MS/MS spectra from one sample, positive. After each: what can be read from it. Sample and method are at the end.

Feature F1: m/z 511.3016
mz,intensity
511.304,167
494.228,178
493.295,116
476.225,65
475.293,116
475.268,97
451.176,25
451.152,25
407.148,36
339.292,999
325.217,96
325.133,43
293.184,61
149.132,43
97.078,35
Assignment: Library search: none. Ranked ion formulas (unconfirmed): C30H43N2O3S+ (score 0.10, explains 45%). RT 86 s.

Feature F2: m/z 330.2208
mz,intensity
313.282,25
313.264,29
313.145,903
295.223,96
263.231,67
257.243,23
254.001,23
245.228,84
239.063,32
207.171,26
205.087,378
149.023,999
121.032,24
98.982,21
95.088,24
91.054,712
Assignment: Ion formula probably C24H28N+. RT 197 s.

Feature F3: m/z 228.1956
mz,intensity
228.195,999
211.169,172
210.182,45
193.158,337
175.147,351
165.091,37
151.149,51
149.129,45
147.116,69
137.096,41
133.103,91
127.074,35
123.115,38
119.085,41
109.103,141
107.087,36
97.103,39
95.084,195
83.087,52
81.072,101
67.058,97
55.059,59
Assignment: Ion formula probably C13H26NO2+. The call may need more than this one scan. RT 179 s.

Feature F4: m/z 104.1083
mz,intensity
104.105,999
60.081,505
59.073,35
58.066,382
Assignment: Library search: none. No formula scored well. Losses from the precursor: C2H6O to 58.066. Fragments with one fitting formula: 60.081 C3H10N+. RT 22 s.

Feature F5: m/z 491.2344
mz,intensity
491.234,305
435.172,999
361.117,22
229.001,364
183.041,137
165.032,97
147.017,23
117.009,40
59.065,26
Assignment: Ion formula probably C23H41O7P2+. RT 118 s.

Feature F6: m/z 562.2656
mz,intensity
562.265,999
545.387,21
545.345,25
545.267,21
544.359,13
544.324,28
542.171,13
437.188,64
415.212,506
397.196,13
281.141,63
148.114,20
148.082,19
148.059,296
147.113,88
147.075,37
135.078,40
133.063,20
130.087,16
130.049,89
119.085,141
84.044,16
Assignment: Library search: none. No formula scored well. Fragments with one fitting formula: 130.049 C5H8NO3+, 119.085 C9H11+. RT 50 s.

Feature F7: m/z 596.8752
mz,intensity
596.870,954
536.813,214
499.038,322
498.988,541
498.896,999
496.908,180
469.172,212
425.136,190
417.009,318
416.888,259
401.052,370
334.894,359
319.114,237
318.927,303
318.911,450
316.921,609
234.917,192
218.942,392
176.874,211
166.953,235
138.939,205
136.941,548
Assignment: Likely inorganic or metal-containing ion. RT 27 s.

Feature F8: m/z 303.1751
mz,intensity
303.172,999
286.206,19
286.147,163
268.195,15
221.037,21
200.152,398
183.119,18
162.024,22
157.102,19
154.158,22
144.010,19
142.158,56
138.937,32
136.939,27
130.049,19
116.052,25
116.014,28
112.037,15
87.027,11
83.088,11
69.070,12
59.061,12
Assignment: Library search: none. Ranked ion formulas (unconfirmed): C14H27N2O3S+ (score 0.52, explains 61%). The first would be C14H26N2O3S as [M+H]+. Under C14H27N2O3S+: fragment formulas: 286.147 C14H24NO3S+, 144.010 C5H6NO2S+, 142.158 C9H20N+, 130.049 C5H8NO3+, 116.052 C5H10NS+. RT 31 s.

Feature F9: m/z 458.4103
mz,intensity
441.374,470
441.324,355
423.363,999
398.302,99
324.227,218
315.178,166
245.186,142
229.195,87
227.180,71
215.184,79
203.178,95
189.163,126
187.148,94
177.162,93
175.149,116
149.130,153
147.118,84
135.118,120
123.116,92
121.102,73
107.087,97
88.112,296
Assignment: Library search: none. No formula scored well. Fragments with one fitting formula: 121.102 C9H13+, 88.112 C5H14N+. RT 219 s.

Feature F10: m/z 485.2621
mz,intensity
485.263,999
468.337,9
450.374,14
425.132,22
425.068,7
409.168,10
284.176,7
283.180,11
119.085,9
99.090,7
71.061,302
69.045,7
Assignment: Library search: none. Ranked ion formulas (unconfirmed): C31H37N2OS+ (score 0.08, explains 49%). Fragments with one fitting formula: 71.061 C3H7N2+. RT 36 s.

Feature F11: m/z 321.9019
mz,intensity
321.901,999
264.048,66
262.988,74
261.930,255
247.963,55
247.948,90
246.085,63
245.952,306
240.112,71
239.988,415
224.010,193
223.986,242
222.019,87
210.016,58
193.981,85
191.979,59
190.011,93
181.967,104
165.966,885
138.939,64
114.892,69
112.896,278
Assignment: Ion formula probably C7H8Cl3NO3PS+. RT 26 s.

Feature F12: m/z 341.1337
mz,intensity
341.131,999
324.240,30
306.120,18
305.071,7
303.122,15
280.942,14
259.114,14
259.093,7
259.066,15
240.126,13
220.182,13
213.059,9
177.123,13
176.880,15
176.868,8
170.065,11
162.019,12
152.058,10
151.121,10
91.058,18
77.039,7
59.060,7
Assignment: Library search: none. No formula scored well. Fragments with one fitting formula: 77.039 C6H5+, 59.060 C2H7N2+. RT 32 s.

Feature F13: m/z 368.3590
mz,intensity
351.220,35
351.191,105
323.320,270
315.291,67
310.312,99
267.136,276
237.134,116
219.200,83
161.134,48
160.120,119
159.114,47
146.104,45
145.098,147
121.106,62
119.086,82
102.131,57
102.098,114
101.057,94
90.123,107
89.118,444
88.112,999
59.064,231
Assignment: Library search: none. No formula scored well. Fragments with one fitting formula: 119.086 C9H11+, 88.112 C5H14N+. RT 231 s.

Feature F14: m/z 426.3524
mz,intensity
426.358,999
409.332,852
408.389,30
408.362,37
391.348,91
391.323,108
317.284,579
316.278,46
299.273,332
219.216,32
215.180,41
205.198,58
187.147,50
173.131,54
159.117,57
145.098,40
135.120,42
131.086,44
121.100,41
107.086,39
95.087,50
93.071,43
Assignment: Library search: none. No formula scored well. Fragments with one fitting formula: 159.117 C12H15+, 131.086 C10H11+. RT 211 s.

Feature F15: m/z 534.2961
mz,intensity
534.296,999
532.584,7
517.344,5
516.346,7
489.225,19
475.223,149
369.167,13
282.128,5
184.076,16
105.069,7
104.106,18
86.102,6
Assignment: Ion C24H50KNO7P+, likely [M+K]+ of C24H50NO7P; structure open. RT 93 s.
Annotated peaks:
  104.106: C5H14NO+
  105.069: C8H9+
  184.076: C12H10NO+
  475.223: C21H41KO7P+ (C3H9N lost)
  534.296: C24H50KNO7P+ (precursor)

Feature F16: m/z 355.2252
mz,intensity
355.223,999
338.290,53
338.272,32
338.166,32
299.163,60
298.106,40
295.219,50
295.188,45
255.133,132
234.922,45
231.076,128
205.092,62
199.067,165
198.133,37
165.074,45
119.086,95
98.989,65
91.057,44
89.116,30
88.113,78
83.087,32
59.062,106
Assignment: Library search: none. No formula scored well. Losses from the precursor: C4H8 to 299.163. Fragments with one fitting formula: 119.086 C9H11+. RT 72 s.

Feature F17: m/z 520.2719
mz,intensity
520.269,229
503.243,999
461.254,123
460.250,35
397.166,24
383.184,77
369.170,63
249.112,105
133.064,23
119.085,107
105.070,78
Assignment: Ion formula probably C31H38NO6+. RT 100 s.
Annotated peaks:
  105.070: C8H9+
  119.085: C9H11+
  249.112: C14H17O4+
  369.170: C22H25O5+
  383.184: C23H27O5+
  461.254: C29H35NO4+•
  503.243: C31H35O6+ (NH3 lost)
  520.269: C31H38NO6+ (precursor)

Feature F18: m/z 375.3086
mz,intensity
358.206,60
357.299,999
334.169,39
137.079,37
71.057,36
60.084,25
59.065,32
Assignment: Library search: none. Ranked ion formulas (unconfirmed): C21H43O5+ (score 0.76, explains 43%). The first would be C21H42O5 as [M+H]+. Losses from the precursor: H2O to 357.299. RT 154 s.

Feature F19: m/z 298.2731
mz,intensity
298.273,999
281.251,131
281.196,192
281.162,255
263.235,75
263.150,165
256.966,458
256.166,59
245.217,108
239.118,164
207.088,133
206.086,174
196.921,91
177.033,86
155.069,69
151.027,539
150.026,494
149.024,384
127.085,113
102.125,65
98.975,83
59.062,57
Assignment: Ion formula probably C18H36NO2+. Some main peaks are unassigned, so the spectrum may be mixed. RT 115 s.

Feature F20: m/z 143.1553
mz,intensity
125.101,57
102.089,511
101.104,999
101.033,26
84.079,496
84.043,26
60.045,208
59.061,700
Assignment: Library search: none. No formula scored well. Fragments with one fitting formula: 59.061 C2H7N2+. RT 12 s.

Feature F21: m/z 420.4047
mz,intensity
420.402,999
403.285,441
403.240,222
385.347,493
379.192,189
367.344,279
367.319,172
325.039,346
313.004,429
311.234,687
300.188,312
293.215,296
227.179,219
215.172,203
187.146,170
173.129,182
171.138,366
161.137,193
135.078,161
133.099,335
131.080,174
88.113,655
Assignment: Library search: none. No formula scored well. Fragments with one fitting formula: 88.113 C5H14N+. RT 133 s.

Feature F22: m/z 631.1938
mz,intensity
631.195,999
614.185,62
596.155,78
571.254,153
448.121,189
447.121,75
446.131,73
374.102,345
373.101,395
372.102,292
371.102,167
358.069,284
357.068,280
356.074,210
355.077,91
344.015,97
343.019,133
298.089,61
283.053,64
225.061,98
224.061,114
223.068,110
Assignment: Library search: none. Ranked ion formulas (unconfirmed): C33H31N2O11+ (score 0.14, explains 92%). Losses from the precursor: H2O + NH3 to 596.155. RT 239 s.

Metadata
Study design: Huh-7 (HuH-7 Lok) hepatoma cells with stable overexpression or shRNA knockdown of NAFLD-associated genes (GCKR, PPP1R3B, TM6SF2) were lipid-starved and loaded with oleic acid. Untargeted lipidomics compares each modified line with its vector or non-targeting control.
Run type: pooled QC
Method: positive mode QTOF lipidomics
Study: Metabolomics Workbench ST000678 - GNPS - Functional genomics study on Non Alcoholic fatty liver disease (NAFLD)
